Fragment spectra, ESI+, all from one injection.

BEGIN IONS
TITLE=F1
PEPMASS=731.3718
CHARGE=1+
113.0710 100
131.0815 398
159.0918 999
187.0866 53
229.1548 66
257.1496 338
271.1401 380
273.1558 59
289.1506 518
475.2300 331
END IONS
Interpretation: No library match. No confident formula. By mass alone: 159.0918 C10H11N2+, 131.0815 C5H11N2O2+, 113.0710 C5H9N2O+. Often a marker: 159.0918 (tryptophan immonium); isomers are possible. Retention time: 4.0 min.

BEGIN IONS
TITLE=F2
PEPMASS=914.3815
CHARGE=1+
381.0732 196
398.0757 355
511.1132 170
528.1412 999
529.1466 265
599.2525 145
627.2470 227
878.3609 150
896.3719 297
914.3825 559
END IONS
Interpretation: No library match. No confident formula. Neutral losses: H2O to 896.3719, 2 H2O to 878.3609. Retention time: 4.2 min.

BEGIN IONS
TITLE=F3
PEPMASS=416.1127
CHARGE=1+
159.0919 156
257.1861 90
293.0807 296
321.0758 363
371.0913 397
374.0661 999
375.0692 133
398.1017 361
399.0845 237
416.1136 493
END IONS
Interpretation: Ion formula probably C24H18NO6+. Retention time: 3.7 min.
Peak formulas, by exact mass: m/z 416.1136 precursor; m/z 399.0845 C24H15O6+; m/z 398.1017 C24H16NO5+; m/z 374.0661 C21H12NO6+; m/z 371.0913 C23H15O5+; m/z 321.0758 C19H13O5+; m/z 293.0807 C18H13O4+

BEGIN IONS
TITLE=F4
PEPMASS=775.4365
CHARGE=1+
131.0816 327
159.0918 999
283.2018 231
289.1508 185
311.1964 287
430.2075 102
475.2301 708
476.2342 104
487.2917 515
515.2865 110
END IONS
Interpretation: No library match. No confident formula. By mass alone: 159.0918 C10H11N2+, 131.0816 C5H11N2O2+. Often a marker: 159.0918 (tryptophan immonium); isomers are possible. Retention time: 3.8 min.

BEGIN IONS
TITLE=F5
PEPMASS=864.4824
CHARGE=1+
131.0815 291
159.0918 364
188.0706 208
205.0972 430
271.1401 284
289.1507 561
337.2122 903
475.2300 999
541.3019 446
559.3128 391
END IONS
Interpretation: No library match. No confident formula. By mass alone: 159.0918 C10H11N2+, 131.0815 C5H11N2O2+. Often a marker: 159.0918 (tryptophan immonium); isomers are possible. Retention time: 4.0 min.

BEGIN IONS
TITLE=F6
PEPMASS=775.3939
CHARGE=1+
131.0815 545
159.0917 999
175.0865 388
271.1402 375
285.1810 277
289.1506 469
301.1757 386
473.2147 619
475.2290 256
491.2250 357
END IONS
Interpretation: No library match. No confident formula. By mass alone: 159.0917 C10H11N2+, 131.0815 C5H11N2O2+. Often a marker: 159.0917 (tryptophan immonium); isomers are possible. Retention time: 4.2 min.

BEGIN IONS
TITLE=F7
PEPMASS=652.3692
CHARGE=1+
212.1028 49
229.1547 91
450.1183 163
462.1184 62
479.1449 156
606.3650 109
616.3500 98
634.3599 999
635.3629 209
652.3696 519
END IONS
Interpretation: Ion formula probably C34H54NO11+. Retention time: 3.9 min.
Structure candidates for C34H53NO11 [M+H]+, most likely first: Naloxegol, C=CCN1CCC23c4c5ccc(O)c4OC2C(OCCOCCOCCOCCOCCOCCOCCOC)CCC3(O)C1C5 30%; not listed 70%
Peak formulas, by exact mass: m/z 652.3696 precursor; m/z 634.3599 C34H52NO10+; m/z 616.3500 C34H50NO9+; m/z 606.3650 C33H52NO9+

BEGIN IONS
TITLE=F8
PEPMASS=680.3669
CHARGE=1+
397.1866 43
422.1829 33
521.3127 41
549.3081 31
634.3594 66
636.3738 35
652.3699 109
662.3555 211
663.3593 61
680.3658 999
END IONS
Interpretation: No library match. Tentative formulas, best first: C39H51N3NaO6+, score 0.25. Neutral losses: H2O to 662.3555, CO to 652.3699, CH2O2 to 634.3594. Retention time: 3.7 min.

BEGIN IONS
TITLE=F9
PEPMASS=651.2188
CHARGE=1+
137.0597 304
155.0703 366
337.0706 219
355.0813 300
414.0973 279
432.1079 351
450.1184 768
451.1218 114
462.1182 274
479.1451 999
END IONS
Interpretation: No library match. Tentative formulas, best first: C33H35N2O12+, score 0.09. By mass alone: 155.0703 C8H11O3+. Retention time: 4.1 min.

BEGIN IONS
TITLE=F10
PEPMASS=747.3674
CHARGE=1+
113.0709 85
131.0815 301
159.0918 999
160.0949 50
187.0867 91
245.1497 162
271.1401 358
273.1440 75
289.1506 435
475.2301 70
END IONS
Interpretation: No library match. No confident formula. By mass alone: 159.0918 C10H11N2+, 131.0815 C5H11N2O2+, 113.0709 C5H9N2O+. Often a marker: 159.0918 (tryptophan immonium); isomers are possible. Retention time: 4.0 min.

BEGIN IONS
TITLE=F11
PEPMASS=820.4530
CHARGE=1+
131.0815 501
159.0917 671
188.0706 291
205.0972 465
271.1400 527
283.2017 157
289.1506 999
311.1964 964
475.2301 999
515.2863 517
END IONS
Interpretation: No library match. No confident formula. By mass alone: 159.0917 C10H11N2+, 131.0815 C5H11N2O2+. Often a marker: 159.0917 (tryptophan immonium); isomers are possible. Retention time: 4.2 min.

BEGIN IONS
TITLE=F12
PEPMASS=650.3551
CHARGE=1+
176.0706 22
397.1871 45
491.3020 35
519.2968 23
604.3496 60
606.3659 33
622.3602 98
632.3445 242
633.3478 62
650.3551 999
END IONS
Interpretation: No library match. Tentative formulas, best first: C34H52NO11+, score 0.79. If right, neutral C34H51NO11, [M+H]+. Under C34H52NO11+: main product ions: 632.3445 C34H50NO10+, 622.3602 C33H52NO10+, 606.3659 C33H52NO9+, 604.3496 C33H50NO9+, 519.2968 C29H43O8+, 491.3020 C28H43O7+, 397.1871 C20H29O8+, 176.0706 C10H10NO2+. Neutral losses: H2O to 632.3445, CO to 622.3602, CO2 to 606.3659, CH2O2 to 604.3496. Retention time: 3.8 min.

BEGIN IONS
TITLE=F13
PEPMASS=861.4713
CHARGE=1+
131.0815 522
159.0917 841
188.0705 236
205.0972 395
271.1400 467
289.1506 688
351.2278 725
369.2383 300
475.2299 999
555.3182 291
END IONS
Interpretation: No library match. No confident formula. By mass alone: 159.0917 C10H11N2+, 131.0815 C5H11N2O2+. Often a marker: 159.0917 (tryptophan immonium); isomers are possible. Retention time: 4.2 min.

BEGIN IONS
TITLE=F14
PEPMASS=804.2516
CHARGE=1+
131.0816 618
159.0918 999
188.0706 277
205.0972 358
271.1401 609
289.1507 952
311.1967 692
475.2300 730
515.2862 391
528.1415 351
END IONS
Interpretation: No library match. No confident formula. By mass alone: 159.0918 C10H11N2+, 131.0816 C5H11N2O2+. Often a marker: 159.0918 (tryptophan immonium); isomers are possible. Retention time: 4.0 min.

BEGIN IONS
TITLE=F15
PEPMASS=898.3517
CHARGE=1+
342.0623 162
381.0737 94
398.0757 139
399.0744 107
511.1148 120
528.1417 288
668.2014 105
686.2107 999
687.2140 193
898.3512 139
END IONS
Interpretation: Ion formula probably C36H61NNaO23+. This ion alone may not settle the call. Retention time: 4.3 min.
Peak formulas, by exact mass: m/z 898.3512 precursor; m/z 528.1417 C15H30NO19+; m/z 511.1148 C15H27O19+; m/z 399.0744 C11H20NaO14+; m/z 342.0623 C17H12NO7+

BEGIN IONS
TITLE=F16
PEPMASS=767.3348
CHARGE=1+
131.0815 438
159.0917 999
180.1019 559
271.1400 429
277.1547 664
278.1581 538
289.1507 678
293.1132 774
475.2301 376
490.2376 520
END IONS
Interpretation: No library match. No confident formula. By mass alone: 159.0917 C10H11N2+, 131.0815 C5H11N2O2+. Often a marker: 159.0917 (tryptophan immonium); isomers are possible. Retention time: 3.7 min.

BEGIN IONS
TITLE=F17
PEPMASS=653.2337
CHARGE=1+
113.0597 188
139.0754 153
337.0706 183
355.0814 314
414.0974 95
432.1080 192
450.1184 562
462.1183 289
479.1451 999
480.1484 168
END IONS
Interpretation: Ion formula probably C33H37N2O12+. Retention time: 3.8 min.
Peak formulas, by exact mass: m/z 479.1451 C25H23N2O8+; m/z 462.1183 C25H20NO8+; m/z 450.1184 C24H20NO8+; m/z 432.1080 C24H18NO7+; m/z 414.0974 C24H16NO6+; m/z 355.0814 C19H15O7+; m/z 337.0706 C19H13O6+; m/z 139.0754 C8H11O2+; m/z 113.0597 C6H9O2+

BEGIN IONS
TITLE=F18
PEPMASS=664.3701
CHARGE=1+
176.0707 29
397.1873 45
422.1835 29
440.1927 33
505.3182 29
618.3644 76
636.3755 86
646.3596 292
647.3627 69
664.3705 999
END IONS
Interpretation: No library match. No confident formula. Neutral losses: H2O to 646.3596, CO to 636.3755, CH2O2 to 618.3644. Retention time: 4.2 min.

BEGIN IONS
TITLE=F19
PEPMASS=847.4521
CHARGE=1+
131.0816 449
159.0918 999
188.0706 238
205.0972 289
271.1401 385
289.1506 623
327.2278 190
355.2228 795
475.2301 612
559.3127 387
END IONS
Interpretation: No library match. No confident formula. By mass alone: 159.0918 C10H11N2+, 131.0816 C5H11N2O2+. Often a marker: 159.0918 (tryptophan immonium); isomers are possible. Retention time: 4.2 min.

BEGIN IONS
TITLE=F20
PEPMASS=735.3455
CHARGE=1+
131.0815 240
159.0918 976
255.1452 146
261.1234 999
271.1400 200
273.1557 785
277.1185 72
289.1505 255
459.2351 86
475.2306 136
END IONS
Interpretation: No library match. No confident formula. By mass alone: 159.0918 C10H11N2+, 131.0815 C5H11N2O2+. Often a marker: 159.0918 (tryptophan immonium); isomers are possible. Retention time: 3.9 min.

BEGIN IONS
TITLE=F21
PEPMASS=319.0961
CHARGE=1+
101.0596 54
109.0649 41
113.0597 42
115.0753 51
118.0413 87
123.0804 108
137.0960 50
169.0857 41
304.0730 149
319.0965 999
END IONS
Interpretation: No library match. Tentative formulas, best first: C20H15O4+, score 0.72. By mass alone: 109.0649 C7H9O+. Retention time: 4.2 min.

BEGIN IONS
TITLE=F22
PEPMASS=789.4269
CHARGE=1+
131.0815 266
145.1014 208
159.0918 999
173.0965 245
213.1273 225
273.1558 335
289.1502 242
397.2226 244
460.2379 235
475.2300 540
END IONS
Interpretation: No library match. No confident formula. By mass alone: 159.0918 C10H11N2+, 145.1014 C11H13+, 131.0815 C5H11N2O2+. Often a marker: 159.0918 (tryptophan immonium); isomers are possible. Retention time: 4.0 min.

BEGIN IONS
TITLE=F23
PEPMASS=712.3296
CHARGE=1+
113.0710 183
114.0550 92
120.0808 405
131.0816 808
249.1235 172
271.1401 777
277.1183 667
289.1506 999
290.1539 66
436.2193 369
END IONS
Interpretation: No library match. No confident formula. By mass alone: 131.0816 C5H11N2O2+, 120.0808 C8H10N+, 114.0550 C5H8NO2+, 113.0710 C5H9N2O+. Often a marker: 120.0808 (phenylalanine immonium); isomers are possible. Retention time: 3.8 min.

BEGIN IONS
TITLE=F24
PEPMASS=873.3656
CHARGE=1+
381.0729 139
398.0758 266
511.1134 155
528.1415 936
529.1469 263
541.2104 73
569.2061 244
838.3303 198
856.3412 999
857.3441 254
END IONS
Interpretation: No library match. No confident formula. Neutral losses: NH3 to 856.3412, H2O + NH3 to 838.3303. Retention time: 4.1 min.

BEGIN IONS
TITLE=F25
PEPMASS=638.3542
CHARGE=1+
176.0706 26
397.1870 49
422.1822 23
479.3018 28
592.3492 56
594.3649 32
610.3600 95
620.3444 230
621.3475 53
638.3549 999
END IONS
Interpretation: Likely formula C34H47N5O7 ([M+H]+, ion C34H48N5O7+). Retention time: 3.7 min.
Peak formulas, by exact mass: m/z 638.3549 precursor; m/z 620.3444 C34H46N5O6+; m/z 610.3600 C33H48N5O6+; m/z 594.3649 C33H48N5O5+; m/z 592.3492 C33H46N5O5+; m/z 422.1822 C22H24N5O4+; m/z 397.1870 C21H25N4O4+; m/z 176.0706 C10H10NO2+

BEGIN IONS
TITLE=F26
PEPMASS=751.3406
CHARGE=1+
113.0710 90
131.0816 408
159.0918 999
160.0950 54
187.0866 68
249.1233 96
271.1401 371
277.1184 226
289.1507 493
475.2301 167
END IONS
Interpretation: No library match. No confident formula. By mass alone: 159.0918 C10H11N2+, 131.0816 C5H11N2O2+, 113.0710 C5H9N2O+. Often a marker: 159.0918 (tryptophan immonium); isomers are possible. Retention time: 3.9 min.

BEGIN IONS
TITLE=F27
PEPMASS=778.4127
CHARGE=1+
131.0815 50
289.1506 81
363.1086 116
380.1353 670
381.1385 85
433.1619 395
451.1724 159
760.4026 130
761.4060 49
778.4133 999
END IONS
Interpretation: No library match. No confident formula. Neutral losses: H2O to 760.4026. By mass alone: 131.0815 C5H11N2O2+. Retention time: 4.2 min.

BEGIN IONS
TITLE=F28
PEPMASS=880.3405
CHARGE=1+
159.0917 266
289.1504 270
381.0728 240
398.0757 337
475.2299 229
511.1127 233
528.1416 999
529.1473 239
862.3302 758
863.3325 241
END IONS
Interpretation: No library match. No confident formula. Neutral losses: H2O to 862.3302. By mass alone: 159.0917 C10H11N2+. Often a marker: 159.0917 (tryptophan immonium); isomers are possible. Retention time: 4.3 min.

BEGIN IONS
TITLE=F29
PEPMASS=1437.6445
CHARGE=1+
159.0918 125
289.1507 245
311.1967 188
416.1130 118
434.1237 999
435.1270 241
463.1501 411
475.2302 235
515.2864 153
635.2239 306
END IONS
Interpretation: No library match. No confident formula. By mass alone: 159.0918 C10H11N2+. Retention time: 4.1 min.

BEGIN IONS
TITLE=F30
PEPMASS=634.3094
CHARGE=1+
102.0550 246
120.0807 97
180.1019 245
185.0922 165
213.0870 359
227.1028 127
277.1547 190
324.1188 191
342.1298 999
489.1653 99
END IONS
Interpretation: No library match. No confident formula. By mass alone: 120.0807 C8H10N+, 102.0550 C4H8NO2+. Retention time: 3.8 min.

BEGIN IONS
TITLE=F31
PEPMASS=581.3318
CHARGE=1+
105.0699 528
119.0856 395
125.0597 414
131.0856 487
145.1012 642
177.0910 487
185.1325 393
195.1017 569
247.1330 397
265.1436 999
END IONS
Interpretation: Ion formula probably C31H49O10+. Retention time: 4.0 min.
Peak formulas, by exact mass: m/z 265.1436 C15H21O4+; m/z 247.1330 C15H19O3+; m/z 195.1017 C11H15O3+; m/z 185.1325 C14H17+; m/z 177.0910 C11H13O2+; m/z 145.1012 C11H13+; m/z 131.0856 C10H11+; m/z 125.0597 C7H9O2+; m/z 119.0856 C9H11+; m/z 105.0699 C8H9+

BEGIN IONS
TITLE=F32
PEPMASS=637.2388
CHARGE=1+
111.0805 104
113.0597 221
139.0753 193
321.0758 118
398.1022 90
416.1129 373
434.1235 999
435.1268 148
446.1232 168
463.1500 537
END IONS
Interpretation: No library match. Tentative formulas, best first: C33H37N2O11+, score 0.08. By mass alone: 111.0805 C7H11O+. Retention time: 3.9 min.

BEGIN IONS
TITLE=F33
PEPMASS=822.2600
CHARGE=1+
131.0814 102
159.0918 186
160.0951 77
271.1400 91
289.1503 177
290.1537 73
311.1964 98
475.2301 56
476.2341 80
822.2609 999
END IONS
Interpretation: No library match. No confident formula. By mass alone: 159.0918 C10H11N2+, 131.0814 C5H11N2O2+. Often a marker: 159.0918 (tryptophan immonium); isomers are possible. Retention time: 4.0 min.

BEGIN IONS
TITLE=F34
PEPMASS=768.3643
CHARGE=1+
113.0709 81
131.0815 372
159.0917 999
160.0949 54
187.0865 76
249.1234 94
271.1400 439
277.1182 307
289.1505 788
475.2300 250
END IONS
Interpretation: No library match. No confident formula. By mass alone: 159.0917 C10H11N2+, 131.0815 C5H11N2O2+, 113.0709 C5H9N2O+. Often a marker: 159.0917 (tryptophan immonium); isomers are possible. Retention time: 3.9 min.

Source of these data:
Organism: Streptomyces sp.
MS platform: Q Exactive
Sample: time: 14 days; extract: methanol; material: culture extract; medium: ISP-2 agar; method: C18 reversed phase, positive mode DDA, Q Exactive
Dataset: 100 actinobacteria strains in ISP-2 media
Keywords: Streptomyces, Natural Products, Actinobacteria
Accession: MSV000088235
